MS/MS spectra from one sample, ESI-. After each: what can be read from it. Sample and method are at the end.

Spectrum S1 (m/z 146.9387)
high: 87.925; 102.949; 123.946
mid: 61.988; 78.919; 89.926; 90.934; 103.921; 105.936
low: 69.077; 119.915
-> Likely inorganic or metal-containing ion. It comes off at 4.2 min. CE 57.

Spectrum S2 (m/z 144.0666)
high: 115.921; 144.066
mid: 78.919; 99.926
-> The ion is C6H10NO3-. A better scan would help confirm this. Much of the strong signal is not assigned to this ion. It comes off at 4.2 min. CE 57.

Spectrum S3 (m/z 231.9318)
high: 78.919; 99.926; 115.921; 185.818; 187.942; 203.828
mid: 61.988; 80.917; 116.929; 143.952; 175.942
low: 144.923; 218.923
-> Likely inorganic or metal-containing ion. It comes off at 4.2 min. CE 57.

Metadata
Organism listed for the study: Eggerthella lenta
MS platform: Thermo Q Exactive HF hybrid Orbitrap
Sample metadata: arg group: HR; time: 56; chromatography: HILIC; ACQUITY UPLC BEH Amide (150 x 2.1mm,1.7um); sample: HR_c_TP4i_2; strain: c
Project: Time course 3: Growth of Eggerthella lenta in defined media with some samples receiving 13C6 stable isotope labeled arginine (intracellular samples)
